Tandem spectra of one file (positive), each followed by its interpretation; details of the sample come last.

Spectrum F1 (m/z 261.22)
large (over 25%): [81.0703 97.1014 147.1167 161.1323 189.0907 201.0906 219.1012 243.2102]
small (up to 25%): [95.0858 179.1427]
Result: Low-mass fragments fit 161.1323 C12H17+, 147.1167 C11H15+, 97.1014 C7H13+, 95.0858 C7H11+, 81.0703 C6H9+. Observed at 2.8 min.

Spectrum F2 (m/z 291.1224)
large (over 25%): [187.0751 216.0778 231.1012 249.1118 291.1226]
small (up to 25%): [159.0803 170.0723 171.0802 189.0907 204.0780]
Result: Low-mass fragments fit 171.0802 C12H11O+, 159.0803 C11H11O+. Observed at 2.8 min.

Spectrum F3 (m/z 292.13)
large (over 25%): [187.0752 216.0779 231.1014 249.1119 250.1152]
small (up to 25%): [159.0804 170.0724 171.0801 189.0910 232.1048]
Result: Probably not a sample metabolite as such: calcium adduct ion, CaC10H24N2O5+. Observed at 2.8 min.

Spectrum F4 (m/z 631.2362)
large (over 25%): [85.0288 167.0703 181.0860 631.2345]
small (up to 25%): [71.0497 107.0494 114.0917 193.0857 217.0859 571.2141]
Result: Low-mass fragments fit 114.0917 C6H12NO+, 107.0494 C7H7O+, 85.0288 C4H5O2+, 71.0497 C4H7O+. Observed at 2.8 min.

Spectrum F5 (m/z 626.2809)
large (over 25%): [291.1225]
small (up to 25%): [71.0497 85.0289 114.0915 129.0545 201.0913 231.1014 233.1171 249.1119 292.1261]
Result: Low-mass fragments fit 85.0289 C4H5O2+, 71.0497 C4H7O+. Observed at 2.8 min.

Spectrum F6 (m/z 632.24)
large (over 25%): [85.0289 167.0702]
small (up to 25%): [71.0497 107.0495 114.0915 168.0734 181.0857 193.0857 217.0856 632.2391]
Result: Likely formula C30H40O13 ([M+Na]+, ion C30H40NaO13+). Likely class: Lignan glycosides. The selected precursor is its M+1 isotope peak. Observed at 2.8 min.

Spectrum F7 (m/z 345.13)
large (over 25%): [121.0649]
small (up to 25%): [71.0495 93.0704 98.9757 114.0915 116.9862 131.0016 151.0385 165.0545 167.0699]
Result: Low-mass fragments fit 121.0649 C8H9O+, 114.0915 C6H12NO+, 93.0704 C7H9+, 71.0495 C4H7O+. Observed at 2.8 min.

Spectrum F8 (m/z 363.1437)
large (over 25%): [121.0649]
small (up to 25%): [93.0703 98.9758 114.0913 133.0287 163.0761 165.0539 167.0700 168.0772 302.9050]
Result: Low-mass fragments fit 121.0649 C8H9O+, 114.0913 C6H12NO+. Observed at 2.8 min.

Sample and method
Species: Euphorbiaceae
Acquired on: Q-Exactive Plus
Preparation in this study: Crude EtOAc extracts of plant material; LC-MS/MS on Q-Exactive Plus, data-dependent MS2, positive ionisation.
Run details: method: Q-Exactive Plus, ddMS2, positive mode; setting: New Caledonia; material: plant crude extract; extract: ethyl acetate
Dataset: New Caledonian Euphorbiaceae part2
